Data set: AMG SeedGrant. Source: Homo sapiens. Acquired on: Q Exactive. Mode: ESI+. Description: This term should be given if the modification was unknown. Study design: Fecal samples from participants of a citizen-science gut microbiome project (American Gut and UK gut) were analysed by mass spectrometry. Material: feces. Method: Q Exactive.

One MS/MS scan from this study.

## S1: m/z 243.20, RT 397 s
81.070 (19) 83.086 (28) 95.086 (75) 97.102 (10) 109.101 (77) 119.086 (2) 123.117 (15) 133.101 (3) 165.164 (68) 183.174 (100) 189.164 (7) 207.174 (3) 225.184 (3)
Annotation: Not annotated.
